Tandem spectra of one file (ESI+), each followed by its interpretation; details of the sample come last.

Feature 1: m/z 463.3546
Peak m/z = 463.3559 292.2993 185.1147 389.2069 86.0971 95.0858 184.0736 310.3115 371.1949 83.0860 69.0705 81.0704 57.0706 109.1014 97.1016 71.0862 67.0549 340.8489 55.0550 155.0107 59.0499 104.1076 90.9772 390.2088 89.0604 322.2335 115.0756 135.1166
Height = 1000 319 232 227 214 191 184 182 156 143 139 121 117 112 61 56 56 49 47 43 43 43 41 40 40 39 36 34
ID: By mass alone: 95.0858 C7H11+, 86.0971 C5H12N+, 83.0860 C6H11+, 81.0704 C6H9+, 69.0705 C5H9+. RT 2106 s.

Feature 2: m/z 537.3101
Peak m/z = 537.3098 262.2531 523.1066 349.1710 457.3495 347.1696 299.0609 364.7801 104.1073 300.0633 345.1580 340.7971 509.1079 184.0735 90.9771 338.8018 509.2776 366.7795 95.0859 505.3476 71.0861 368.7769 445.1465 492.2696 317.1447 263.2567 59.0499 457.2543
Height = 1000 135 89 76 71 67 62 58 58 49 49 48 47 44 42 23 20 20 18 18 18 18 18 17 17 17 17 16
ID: By mass alone: 104.1073 C5H14NO+, 95.0859 C7H11+, 71.0861 C5H11+, 59.0499 C3H7O+. RT 2107 s.

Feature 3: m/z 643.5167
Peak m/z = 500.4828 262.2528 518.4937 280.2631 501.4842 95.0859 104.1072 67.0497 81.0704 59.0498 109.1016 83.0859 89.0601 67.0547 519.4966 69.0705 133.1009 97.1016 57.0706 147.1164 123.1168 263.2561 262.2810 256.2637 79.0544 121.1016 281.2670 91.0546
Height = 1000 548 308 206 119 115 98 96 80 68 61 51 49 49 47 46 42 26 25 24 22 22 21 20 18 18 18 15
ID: [M+H]+ of C36H71N2O5P; a weak lead is CCCCCCCCCC=CCCC=CC(O)C(COP(=O)(O)CCN)NC(=O)CCCCCCCCCCCCCCC or something close to it. Likely class: Sphingolipids. (p = 0.52). RT 2106 s.
Ranked candidates for C36H71N2O5P [M+H]+: 38% CCCCCCCCCC=CCCC=CC(O)C(COP(=O)(O)CCN)NC(=O)CCCCCCCCCCCCCCC; 62% other

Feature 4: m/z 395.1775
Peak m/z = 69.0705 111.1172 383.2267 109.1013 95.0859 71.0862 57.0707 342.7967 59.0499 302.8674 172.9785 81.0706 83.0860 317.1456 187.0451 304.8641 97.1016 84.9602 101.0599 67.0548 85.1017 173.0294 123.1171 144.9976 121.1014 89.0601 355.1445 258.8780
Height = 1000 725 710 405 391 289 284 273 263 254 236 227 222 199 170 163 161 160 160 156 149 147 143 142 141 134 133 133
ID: By mass alone: 111.1172 C8H15+, 109.1013 C8H13+, 95.0859 C7H11+, 71.0862 C5H11+, 69.0705 C5H9+. RT 2114 s.

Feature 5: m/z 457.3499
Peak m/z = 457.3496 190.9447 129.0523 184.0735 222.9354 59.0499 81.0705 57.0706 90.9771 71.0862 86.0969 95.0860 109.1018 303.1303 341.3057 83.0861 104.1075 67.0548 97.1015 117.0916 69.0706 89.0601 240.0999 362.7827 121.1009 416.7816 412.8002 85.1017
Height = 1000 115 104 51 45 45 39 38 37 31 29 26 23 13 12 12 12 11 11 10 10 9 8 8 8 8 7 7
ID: By mass alone: 86.0969 C5H12N+, 81.0705 C6H9+, 71.0862 C5H11+, 59.0499 C3H7O+, 57.0706 C4H9+. RT 2105 s.

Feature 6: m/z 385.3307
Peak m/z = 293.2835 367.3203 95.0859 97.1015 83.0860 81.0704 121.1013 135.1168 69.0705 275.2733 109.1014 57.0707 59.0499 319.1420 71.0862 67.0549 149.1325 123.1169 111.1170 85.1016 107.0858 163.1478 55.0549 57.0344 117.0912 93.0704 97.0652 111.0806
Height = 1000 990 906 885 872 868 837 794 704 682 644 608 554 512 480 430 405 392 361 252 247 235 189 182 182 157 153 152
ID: Mass differences fit H2O to 367.3203. The ion is C23H45O4+. (p = 1.00). RT 2101 s.

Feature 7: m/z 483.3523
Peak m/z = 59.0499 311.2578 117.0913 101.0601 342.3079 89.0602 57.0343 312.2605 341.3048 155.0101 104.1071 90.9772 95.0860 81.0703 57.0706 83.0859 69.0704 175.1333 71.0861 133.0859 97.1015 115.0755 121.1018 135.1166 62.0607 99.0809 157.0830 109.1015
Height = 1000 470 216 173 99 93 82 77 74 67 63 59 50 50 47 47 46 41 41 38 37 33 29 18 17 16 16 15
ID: Likely PPG (8), CC(O)COC(C)COC(C)COC(C)COC(C)COC(C)COC(C)COC(C)CO or a close isomer (C24H50O9, [M+H]+). Likely class: Organooxygen compounds. (p = 0.81). RT 2111 s.
Ranked candidates for C24H50O9 [M+H]+: 23% PPG (8), CC(O)COC(C)COC(C)COC(C)COC(C)COC(C)COC(C)COC(C)CO; 13% CC(O)COC(C)COC(C)COC(C)COCC(C)OCC(C)OCC(C)OCC(C)O; 64% other

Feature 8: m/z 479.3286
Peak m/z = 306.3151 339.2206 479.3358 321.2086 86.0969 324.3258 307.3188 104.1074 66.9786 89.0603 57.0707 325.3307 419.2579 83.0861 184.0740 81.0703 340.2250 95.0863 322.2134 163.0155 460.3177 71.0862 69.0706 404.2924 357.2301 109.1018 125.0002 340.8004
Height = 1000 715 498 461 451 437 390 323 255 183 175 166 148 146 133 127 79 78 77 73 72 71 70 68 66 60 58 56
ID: By mass alone: 104.1074 C5H14NO+, 89.0603 C4H9O2+, 86.0969 C5H12N+, 83.0861 C6H11+, 81.0703 C6H9+. RT 2113 s.

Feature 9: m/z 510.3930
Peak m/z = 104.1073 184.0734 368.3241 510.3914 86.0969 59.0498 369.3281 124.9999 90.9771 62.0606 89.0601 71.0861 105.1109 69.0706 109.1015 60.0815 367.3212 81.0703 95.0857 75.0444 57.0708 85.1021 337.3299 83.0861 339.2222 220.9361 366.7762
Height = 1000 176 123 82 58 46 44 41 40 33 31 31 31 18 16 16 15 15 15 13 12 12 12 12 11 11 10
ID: Ion C26H57NO6P+, likely [M+H]+ of C26H56NO6P; structure open. Likely class: Glycerophospholipids. (p = 0.87). RT 2103 s.

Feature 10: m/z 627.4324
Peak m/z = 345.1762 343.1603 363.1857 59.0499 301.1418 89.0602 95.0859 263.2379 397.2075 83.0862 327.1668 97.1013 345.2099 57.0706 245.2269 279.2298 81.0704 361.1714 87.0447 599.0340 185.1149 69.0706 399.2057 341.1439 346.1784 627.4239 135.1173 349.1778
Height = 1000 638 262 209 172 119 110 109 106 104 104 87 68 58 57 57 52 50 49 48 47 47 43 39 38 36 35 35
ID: By mass alone: 97.1013 C7H13+, 95.0859 C7H11+, 89.0602 C4H9O2+, 83.0862 C6H11+, 57.0706 C4H9+. RT 2114 s.

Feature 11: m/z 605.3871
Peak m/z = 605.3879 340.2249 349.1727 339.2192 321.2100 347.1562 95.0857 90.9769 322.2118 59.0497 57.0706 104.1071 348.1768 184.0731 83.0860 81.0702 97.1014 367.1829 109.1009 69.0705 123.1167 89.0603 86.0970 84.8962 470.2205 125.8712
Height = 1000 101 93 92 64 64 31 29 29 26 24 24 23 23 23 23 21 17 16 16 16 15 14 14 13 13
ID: By mass alone: 104.1071 C5H14NO+, 95.0857 C7H11+, 83.0860 C6H11+, 59.0497 C3H7O+, 57.0706 C4H9+. RT 2113 s.

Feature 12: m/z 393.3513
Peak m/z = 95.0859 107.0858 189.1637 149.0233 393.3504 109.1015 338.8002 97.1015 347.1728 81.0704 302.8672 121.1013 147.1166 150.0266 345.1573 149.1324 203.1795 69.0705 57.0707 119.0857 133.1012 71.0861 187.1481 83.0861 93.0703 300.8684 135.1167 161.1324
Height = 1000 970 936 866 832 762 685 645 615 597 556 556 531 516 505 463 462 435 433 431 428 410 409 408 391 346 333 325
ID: By mass alone: 109.1015 C8H13+, 107.0858 C8H11+, 97.1015 C7H13+, 95.0859 C7H11+, 81.0704 C6H9+. Formula candidates: C29H45+ (score 0.53, explains 65%). RT 2106 s.

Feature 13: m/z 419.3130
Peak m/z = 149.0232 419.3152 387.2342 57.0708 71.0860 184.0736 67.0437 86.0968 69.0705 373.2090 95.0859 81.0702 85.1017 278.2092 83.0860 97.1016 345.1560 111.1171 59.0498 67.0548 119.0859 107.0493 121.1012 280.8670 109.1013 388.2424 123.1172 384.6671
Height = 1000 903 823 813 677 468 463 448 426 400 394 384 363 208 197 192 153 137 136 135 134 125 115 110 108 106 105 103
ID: By mass alone: 95.0859 C7H11+, 86.0968 C5H12N+, 81.0702 C6H9+, 71.0860 C5H11+, 69.0705 C5H9+. RT 2114 s.

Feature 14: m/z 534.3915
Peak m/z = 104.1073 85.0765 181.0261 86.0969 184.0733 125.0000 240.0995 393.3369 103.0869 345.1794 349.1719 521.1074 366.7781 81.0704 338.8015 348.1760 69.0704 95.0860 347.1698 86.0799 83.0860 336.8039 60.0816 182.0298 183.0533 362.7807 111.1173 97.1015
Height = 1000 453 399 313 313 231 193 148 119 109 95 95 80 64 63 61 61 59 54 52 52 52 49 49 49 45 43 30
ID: Tentatively the lipid LPC O-20:2 (C28H56NO6P, [M+H]+). (p = 0.63). RT 2102 s.

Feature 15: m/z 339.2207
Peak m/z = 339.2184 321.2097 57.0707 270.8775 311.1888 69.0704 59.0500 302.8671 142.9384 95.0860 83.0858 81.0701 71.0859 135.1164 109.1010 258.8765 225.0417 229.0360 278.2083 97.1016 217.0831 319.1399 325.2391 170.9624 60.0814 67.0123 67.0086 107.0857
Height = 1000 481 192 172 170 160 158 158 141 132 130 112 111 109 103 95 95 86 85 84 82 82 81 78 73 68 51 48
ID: By mass alone: 95.0860 C7H11+, 83.0858 C6H11+, 81.0701 C6H9+, 71.0859 C5H11+, 69.0704 C5H9+. RT 2115 s.

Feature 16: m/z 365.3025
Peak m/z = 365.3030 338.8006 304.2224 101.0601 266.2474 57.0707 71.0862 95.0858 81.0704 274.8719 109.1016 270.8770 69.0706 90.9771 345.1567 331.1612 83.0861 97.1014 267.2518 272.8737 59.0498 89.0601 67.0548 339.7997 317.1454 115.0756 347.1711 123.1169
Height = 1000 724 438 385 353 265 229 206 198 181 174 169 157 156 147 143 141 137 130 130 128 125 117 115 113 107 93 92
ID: Best ion formula, uncertain: C21H42NaO3+. RT 2104 s.

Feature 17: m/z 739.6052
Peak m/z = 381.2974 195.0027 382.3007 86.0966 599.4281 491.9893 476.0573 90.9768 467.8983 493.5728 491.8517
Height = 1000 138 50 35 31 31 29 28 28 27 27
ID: The ion is C42H84NaO8+. A better scan would help confirm this. (p = 0.94). RT 2102 s.

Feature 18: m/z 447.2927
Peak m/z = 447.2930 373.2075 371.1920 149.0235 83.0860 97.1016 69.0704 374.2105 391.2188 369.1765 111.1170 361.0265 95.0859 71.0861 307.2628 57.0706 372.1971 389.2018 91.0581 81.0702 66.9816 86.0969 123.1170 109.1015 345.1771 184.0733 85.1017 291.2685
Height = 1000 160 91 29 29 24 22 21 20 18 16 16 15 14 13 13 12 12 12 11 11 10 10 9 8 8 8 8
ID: The ion is C21H44NaO8+. This ion alone may not settle the call. RT 2102 s.

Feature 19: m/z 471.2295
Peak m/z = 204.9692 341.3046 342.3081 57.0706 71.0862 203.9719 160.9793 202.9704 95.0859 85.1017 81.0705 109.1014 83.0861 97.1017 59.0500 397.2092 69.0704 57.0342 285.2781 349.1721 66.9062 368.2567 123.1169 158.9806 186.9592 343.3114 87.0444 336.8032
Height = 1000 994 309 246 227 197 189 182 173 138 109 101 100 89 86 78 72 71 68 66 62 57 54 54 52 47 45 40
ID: By mass alone: 95.0859 C7H11+, 85.1017 C6H13+, 81.0705 C6H9+, 71.0862 C5H11+, 57.0706 C4H9+. RT 2103 s.

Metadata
Source: Bathymodiolus azoricus
Acquired on: Q Exactive
Preparation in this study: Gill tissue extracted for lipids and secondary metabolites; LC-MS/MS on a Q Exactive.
Material: gill tissue
Study: Bathymodiolus comp
